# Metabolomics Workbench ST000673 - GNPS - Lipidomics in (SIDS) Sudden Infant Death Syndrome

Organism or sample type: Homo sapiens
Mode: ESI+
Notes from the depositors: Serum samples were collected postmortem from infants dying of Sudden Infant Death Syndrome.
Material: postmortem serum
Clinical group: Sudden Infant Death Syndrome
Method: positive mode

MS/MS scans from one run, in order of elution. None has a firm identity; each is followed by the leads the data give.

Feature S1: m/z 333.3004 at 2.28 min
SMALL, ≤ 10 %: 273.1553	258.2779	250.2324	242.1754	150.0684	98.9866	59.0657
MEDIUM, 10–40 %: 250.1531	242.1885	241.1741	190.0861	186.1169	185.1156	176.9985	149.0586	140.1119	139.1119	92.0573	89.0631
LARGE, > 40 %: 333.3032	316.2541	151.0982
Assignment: Best ion formula, uncertain: C19H41O4+. A better scan would help confirm this.

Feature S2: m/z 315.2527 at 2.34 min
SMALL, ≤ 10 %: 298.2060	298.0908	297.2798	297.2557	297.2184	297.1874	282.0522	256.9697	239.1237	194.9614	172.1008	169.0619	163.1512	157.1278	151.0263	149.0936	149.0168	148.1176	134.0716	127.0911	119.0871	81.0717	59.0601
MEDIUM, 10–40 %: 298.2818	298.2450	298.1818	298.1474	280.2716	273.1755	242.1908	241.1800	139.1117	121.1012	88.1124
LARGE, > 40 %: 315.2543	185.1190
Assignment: Ion formula C18H35O4+; adduct and structure open.

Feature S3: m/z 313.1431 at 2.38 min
SMALL, ≤ 10 %: 296.2234	295.2307	295.2011	276.2011	121.0958
MEDIUM, 10–40 %: 313.1440 [C19H21O4+ (precursor)]	205.0837
LARGE, > 40 %: 149.0226 [C8H5O3+]	91.0557
Assignment: Likely Benzyl butyl phthalate, CCCCOC(=O)c1ccccc1C(=O)OCc1ccccc1 or a close isomer (C19H20O4, [M+H]+). Class: Benzene and substituted derivatives. A better scan would help confirm this.
Ranked candidates for C19H20O4 [M+H]+: Benzyl butyl phthalate, CCCCOC(=O)c1ccccc1C(=O)OCc1ccccc1 (82%); none of these (18%)

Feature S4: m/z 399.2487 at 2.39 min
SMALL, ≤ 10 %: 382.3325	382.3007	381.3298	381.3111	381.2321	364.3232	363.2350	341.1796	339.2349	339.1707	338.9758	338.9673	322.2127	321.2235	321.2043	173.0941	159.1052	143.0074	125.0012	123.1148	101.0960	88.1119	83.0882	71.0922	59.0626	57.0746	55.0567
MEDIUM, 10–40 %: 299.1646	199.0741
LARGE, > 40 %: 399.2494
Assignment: Best ion formula, uncertain: C18H40O7P+.

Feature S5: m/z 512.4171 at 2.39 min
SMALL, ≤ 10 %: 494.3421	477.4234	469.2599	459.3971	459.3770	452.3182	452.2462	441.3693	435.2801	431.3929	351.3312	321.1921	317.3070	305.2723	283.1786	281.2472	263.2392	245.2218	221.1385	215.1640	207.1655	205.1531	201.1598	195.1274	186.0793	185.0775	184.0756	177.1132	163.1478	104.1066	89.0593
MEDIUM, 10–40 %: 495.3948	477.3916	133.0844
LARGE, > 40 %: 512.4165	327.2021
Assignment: Best ion formula, uncertain: C26H58NO8+. A better scan would help confirm this.

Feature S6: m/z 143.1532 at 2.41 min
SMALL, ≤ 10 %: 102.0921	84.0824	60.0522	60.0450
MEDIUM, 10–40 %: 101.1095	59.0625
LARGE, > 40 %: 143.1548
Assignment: Best ion formula, uncertain: C8H19N2+. This spectrum alone may not be enough to confirm it.

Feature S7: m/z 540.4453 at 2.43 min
SMALL, ≤ 10 %: 505.4237	487.4131	469.4035	283.1748 [C12H27O7+]	239.1483	221.1378	177.1115	89.0612
MEDIUM, 10–40 %: 523.4239 [C28H59O8+ (NH3 lost)]	133.0863
LARGE, > 40 %: 540.4470 [C28H62NO8+ (precursor)]	327.2012 [C14H31O8+]
Assignment: Likely formula C28H58O8 ([M+NH4]+, ion C28H62NO8+).
Ranked candidates for C28H58O8 [M+NH4]+: CCCCCCCCCCCCCCOCCOCCOCCOCCOCCOCCOCCO (26%); CCCCCCCCCCCCC(C)OCCOCCOCCOCCOCCOCCOCCO (in silico) (6%); none of these (68%)

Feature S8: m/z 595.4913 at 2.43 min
SMALL, ≤ 10 %: 542.4692	541.4641	524.4599	523.4559	481.3921 [C29H53O5+]	464.3871	463.3750	421.3643	417.3378	399.3207	393.3705	375.3637	319.1966	281.2424	279.2335 [C18H31O2+]	277.2086	263.2358	185.1173	151.1122	121.1015
MEDIUM, 10–40 %: 578.4846	435.3487 [C27H47O4+]	405.3740 [C27H49O2+]	391.3560 [C26H47O2+]
LARGE, > 40 %: 595.4870 [C36H67O6+ (precursor)]	577.4804 [C36H65O5+ (H2O lost)]	560.4750	559.4687
Assignment: Likely formula C36H66O6 ([M+H]+, ion C36H67O6+).
